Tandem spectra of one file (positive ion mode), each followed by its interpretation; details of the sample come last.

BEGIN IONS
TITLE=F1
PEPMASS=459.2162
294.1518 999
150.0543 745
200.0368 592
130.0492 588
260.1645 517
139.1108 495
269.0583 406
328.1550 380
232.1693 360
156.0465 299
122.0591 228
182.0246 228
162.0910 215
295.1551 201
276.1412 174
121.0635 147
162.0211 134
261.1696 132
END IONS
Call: Low-mass fragments fit 130.0492 C5H8NO3+. No formula scored well. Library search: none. Observed at 4.0 min.

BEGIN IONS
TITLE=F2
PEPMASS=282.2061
170.1178 999
132.0802 645 C9H10N+
137.0959 541 C9H13O+
109.1007 462 C8H13+
264.1951 400 C16H26NO2+
94.0274 226 C5H4NO+
124.0747 140 C7H10NO+
105.0687 123 C8H9+
198.1132 116
171.1203 96
119.0841 85 C9H11+
95.0854 84 C7H11+
147.1154 82 C11H15+
123.0790 81
128.1077 81
110.1036 77
151.1113 75 C10H15O+
139.1114 75 C9H15O+
END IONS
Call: The ion is C16H28NO3+. (p = 0.99). Observed at 4.1 min.

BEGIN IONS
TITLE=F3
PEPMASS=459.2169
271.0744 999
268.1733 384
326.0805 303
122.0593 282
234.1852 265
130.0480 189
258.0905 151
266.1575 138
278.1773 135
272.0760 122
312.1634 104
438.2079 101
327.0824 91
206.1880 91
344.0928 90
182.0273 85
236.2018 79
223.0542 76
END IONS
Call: Low-mass fragments fit 122.0593 C7H8NO+. No formula scored well. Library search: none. Observed at 4.1 min.

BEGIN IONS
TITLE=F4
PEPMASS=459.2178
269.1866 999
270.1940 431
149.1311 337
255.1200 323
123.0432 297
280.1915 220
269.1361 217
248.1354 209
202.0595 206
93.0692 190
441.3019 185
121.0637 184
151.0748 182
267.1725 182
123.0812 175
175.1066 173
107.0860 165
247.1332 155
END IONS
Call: Low-mass fragments fit 149.1311 C11H17+, 93.0692 C7H9+. No formula scored well. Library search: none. Observed at 4.2 min.

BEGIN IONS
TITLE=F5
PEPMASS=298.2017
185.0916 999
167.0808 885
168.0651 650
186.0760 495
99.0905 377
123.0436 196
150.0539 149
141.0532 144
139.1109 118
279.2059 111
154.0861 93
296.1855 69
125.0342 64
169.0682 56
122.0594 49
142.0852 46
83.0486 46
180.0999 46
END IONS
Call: Best ion formula, uncertain: C16H28NO4+. Some main peaks are unassigned, so the spectrum may be mixed. Observed at 4.2 min.

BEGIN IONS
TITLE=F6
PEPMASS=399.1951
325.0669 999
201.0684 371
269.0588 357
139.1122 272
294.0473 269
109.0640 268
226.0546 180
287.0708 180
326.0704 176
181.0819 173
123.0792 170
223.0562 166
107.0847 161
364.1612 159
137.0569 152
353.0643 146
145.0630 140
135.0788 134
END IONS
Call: Best ion formula, uncertain: C19H31N2O5S+. A better scan would help confirm this. Observed at 4.2 min.

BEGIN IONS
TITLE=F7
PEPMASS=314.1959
207.1012 999
225.1117 899 C12H17O4+
278.1750 827 C16H24NO3+
179.1054 733 C11H15O2+
168.0650 585 C8H10NO3+
111.1161 556 C8H15+
260.1652 486
186.0755 454 C8H12NO4+
139.1105 431 C9H15O+
184.0604 344 C8H10NO4+
98.0596 290 C5H8NO+
166.0494 289 C8H8NO3+
69.0698 285 C5H9+
72.0800 285 C4H10N+
208.1322 273 C12H18NO2+
194.1167 267 C11H16NO2+
232.1692 240 C15H22NO+
250.1782 232 C15H24NO2+
END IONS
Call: Likely formula C16H27NO5 ([M+H]+, ion C16H28NO5+). (p = 0.76). Observed at 4.4 min.
Structure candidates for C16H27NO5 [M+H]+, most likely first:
- Euvesperin A, CCCCCCC(C)(O)C(=O)C12OC1C(O)(C(C)C)NC2=O 0.07
- Euvesperin B, CCCCCCC1(C)OC2C(O)(C(=O)NC2(O)C(C)C)C1=O 0.04
- none of these 0.89

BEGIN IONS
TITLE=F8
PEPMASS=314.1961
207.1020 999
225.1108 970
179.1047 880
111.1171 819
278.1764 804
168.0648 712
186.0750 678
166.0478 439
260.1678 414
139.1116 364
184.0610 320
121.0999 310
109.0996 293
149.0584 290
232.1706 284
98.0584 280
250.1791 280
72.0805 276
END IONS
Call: Precursor loses CH2O2 + H2O to 250.1791, C8H13NO5 to 111.1171. Low-mass fragments fit 168.0648 C8H10NO3+, 139.1116 C9H15O+, 121.0999 C9H13+, 72.0805 C4H10N+. No formula scored well. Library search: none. Observed at 4.5 min.

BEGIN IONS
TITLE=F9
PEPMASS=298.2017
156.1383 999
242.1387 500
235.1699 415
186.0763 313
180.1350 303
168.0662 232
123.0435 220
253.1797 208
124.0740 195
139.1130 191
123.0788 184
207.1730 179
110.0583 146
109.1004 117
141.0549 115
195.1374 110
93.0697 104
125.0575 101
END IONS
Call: Likely formula C16H27NO4 ([M+H]+, ion C16H28NO4+). Observed at 4.5 min.

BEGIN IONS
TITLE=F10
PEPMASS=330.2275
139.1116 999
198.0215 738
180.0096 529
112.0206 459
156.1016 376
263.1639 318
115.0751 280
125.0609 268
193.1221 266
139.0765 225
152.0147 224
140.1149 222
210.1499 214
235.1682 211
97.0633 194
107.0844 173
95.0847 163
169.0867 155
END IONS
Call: The ion is C17H32NO5+. Observed at 4.6 min.

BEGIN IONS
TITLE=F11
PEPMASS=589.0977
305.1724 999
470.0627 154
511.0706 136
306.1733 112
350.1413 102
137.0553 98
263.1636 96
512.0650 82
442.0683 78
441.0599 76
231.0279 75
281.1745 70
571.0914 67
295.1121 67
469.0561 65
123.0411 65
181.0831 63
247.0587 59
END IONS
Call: The ion is C30H21O13+. A better scan would help confirm this. Some main peaks are unassigned, so the spectrum may be mixed. Observed at 4.6 min.

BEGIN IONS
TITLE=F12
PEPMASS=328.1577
156.1015 999 C8H14NO2+
198.0215 840 C8H8NO3S+
180.0112 620 C8H6NO2S+
139.0746 325 C8H11O2+
112.0205 292 C5H6NS+
139.1106 215 C9H15O+
152.0164 190 C7H6NOS+
278.1213 187
124.0747 187 C7H10NO+
293.1436 158 C16H23NO2S+•
166.0323 131 C8H8NOS+
208.0414 81
184.0425 77 C8H10NO2S+
222.0580 75
199.0257 72
182.0238 72
181.0137 67
279.1255 67
END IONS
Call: Best ion formula, uncertain: C16H26NO4S+. (p = 0.59). Observed at 4.7 min.

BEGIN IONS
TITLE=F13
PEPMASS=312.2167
123.0433 999
141.0535 885 C7H9O3+
182.0809 727 C9H12NO3+
155.0701 497 C8H11O3+
235.1680 346 C15H23O2+
139.1112 301 C9H15O+
200.0926 260
168.0639 246 C8H10NO3+
150.0906 219 C9H12NO+
262.1798 214 C16H24NO2+
150.0537 208 C8H8NO2+
154.0884 201
149.0591 199 C9H9O2+
294.2055 172 C17H28NO3+
168.1017 139 C9H14NO2+
107.0837 131
123.0784 126
164.1087 124
END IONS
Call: Likely formula C17H29NO4 ([M+H]+, ion C17H30NO4+). (p = 0.72). Observed at 4.7 min.
Structure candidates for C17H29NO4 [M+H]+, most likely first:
- CCCCCCC(C)(O)C(=O)C1=CC(OC)(C(C)C)N=C1O 0.21
- none of these 0.79

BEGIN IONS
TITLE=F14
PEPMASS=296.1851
186.0755 999 C8H12NO4+
168.0650 655 C8H10NO3+
123.0422 172
154.0857 114 C8H12NO2+
141.0547 110 C7H9O3+
198.1108 104 C10H16NO3+
81.0703 61 C6H9+
79.0534 58 C6H7+
109.1014 57 C8H13+
169.0685 56
187.0796 51
142.0850 50 C7H12NO2+
135.0799 49 C9H11O+
194.1168 49 C11H16NO2+
260.1630 49 C16H22NO2+
123.0788 44
210.1097 44
122.0606 43
END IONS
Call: Best ion formula, uncertain: C16H26NO4+. (p = 0.85). Observed at 4.7 min.
Structure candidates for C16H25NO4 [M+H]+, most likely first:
- penicillenol C1, CC=CCCCC(C)C(O)=C1C(=O)C(C(C)O)N(C)C1=O 0.10
- none of these 0.90

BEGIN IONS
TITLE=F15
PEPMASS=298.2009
235.1689 999 C15H23O2+
253.1801 659
139.1112 402 C9H15O+
186.0753 337 C8H12NO4+
123.0435 326
207.1734 302 C14H23O+
141.0534 274 C7H9O3+
168.0643 174 C8H10NO3+
195.1372 169 C12H19O2+
236.1729 151
165.0909 129 C10H13O2+
123.0795 90
254.1836 88
179.1057 86 C11H15O2+
193.1212 84 C12H17O2+
111.1153 78
83.0853 78 C6H11+
137.0954 76 C9H13O+
END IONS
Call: Likely formula C16H27NO4 ([M+H]+, ion C16H28NO4+). A better scan would help confirm this. (p = 0.89). Observed at 4.8 min.

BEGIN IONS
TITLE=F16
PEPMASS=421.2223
139.1109 999 C9H15O+
263.1639 759 C16H23O3+
281.1757 687
235.1690 364 C15H23O2+
193.1225 337
151.0379 324 C8H7O3+
205.0854 282 C12H13O3+
195.1014 235 C11H15O3+
153.0537 180 C8H9O3+
125.0583 167 C7H9O2+
123.0432 165
141.0536 160 C7H9O3+
169.0495 160 C8H9O4+
221.0804 132 C12H13O4+
282.1766 118
193.0852 106 C11H13O3+
264.1659 101
195.1747 94
END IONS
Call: Best ion formula, uncertain: C23H33O7+. (p = 0.63). Observed at 4.8 min.

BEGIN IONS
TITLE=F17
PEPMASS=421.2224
139.1115 999 C9H15O+
263.1636 654 C16H23O3+
281.1752 529
151.0387 453 C8H7O3+
235.1699 321
221.0813 308
193.1231 299
169.0476 250
195.1001 243 C11H15O3+
193.0854 205 C11H13O3+
153.0527 200
123.0429 175
205.0842 171
141.0535 158 C7H9O3+
125.0584 140 C7H9O2+
217.1593 131
264.1680 125
282.1778 124
END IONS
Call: Best ion formula, uncertain: C18H38NaO7S+. The call may need more than this one scan. (p = 0.58). Observed at 4.8 min.
Structure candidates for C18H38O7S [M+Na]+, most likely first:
- 2-[2-(2-dodecoxyethoxy)ethoxy]ethyl hydrogen sulfate, CCCCCCCCCCCCOCCOCCOCCOS(=O)(=O)O 0.35
- none of these 0.65

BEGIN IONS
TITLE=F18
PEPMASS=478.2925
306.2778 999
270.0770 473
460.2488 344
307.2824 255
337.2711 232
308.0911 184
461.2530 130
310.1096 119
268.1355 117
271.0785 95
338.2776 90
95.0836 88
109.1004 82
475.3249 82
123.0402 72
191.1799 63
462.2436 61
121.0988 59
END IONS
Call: Likely formula C23H44NO7P ([M+H]+, ion C23H45NO7P+). Observed at 4.8 min.

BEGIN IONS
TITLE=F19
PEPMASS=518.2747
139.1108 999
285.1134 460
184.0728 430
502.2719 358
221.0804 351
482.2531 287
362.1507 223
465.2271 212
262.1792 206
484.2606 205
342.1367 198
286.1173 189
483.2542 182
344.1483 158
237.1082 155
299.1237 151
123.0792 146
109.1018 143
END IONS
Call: Precursor loses 2 H2O to 482.2531. No formula scored well. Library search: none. Observed at 4.9 min.

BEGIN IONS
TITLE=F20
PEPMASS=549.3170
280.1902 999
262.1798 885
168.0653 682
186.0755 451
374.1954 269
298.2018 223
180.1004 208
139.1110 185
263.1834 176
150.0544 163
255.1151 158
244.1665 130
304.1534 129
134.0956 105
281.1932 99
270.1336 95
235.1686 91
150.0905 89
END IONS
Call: Low-mass fragments fit 168.0653 C8H10NO3+, 150.0905 C9H12NO+, 139.1110 C9H15O+, 134.0956 C9H12N+. Candidate ion formulas, none certain: C29H45N2O8+ 0.44. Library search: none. Observed at 4.9 min.

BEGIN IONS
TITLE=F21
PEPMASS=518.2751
369.2064 999 C26H27NO+•
139.1112 721 C9H15O+
221.0803 620 C12H13O4+
457.2586 519
280.1905 354 C16H26NO3+
370.2098 274
344.1985 271
411.2534 270
415.2486 268
439.2474 230 C27H35O5+
263.1645 227 C19H21N+•
262.1804 225
345.2040 167 C21H29O4+
500.2634 164 C28H38NO7+
387.2179 153 C26H29NO2+•
264.1958 153 C16H26NO2+
235.1690 149 C15H23O2+
458.2623 144
END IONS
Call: Best ion formula, uncertain: C28H40NO8+. (p = 0.51). Observed at 5.0 min.

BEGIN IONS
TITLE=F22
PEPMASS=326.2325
168.0659 999
186.0758 511 C8H12NO4+
123.0800 298
123.0434 225
139.1106 197 C9H15O+
141.0547 185 C7H9O3+
121.1010 174 C9H13+
165.0865 172
133.1013 167 C10H13+
97.0655 131
123.1170 127 C9H15+
207.1750 126
196.0967 123 C10H14NO3+
214.1074 117
137.0567 114
235.1721 113
163.1120 110
262.1778 108 C16H24NO2+
END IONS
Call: Best ion formula, uncertain: C18H32NO4+. (p = 0.89). Observed at 5.0 min.

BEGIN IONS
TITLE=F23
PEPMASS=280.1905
186.0756 999
168.0650 695 C8H10NO3+
123.0431 207
141.0540 136 C7H9O3+
154.0853 84 C8H12NO2+
187.0791 80
83.0484 72 C5H7O+
169.0687 66
126.0164 58
142.0861 56 C7H12NO2+
140.0704 51 C7H10NO2+
152.0701 50 C8H10NO2+
163.1122 44
122.0589 44 C7H8NO+
95.0483 41 C6H7O+
280.1907 40 precursor
262.1813 27
182.1177 26
END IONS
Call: Best ion formula, uncertain: C16H26NO3+. (p = 0.65). Observed at 5.0 min.
Structure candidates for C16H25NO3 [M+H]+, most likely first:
- CC=CCCCC(C)C(O)=C1C(=O)C(CC)N(C)C1=O (in silico) 0.11
- none of these 0.89

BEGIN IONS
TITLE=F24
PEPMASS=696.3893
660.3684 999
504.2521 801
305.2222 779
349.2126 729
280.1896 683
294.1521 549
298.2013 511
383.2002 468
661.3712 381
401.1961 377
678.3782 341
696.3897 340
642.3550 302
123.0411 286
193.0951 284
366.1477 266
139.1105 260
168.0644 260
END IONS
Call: Precursor loses H2O to 678.3782, 3 H2O to 642.3550. No formula scored well. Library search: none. Observed at 5.0 min.

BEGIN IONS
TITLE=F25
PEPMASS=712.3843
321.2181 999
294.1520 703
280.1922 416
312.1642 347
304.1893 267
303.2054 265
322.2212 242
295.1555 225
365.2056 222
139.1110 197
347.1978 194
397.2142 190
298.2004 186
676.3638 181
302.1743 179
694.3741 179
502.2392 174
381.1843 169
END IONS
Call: Low-mass fragments fit 139.1110 C9H15O+. Candidate ion formulas, none certain: C38H59NNaO8S+ 0.20. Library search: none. Observed at 5.1 min.

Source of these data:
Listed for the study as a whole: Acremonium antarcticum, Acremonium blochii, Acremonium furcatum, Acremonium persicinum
Mass spectrometer: impact HD
Preparation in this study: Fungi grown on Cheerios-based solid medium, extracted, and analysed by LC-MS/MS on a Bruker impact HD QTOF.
Material: fungal culture extract
Medium: Cheerios-based medium
Data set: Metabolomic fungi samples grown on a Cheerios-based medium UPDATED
Tags: Metabolomic, fungi, Microbes, Cheerios
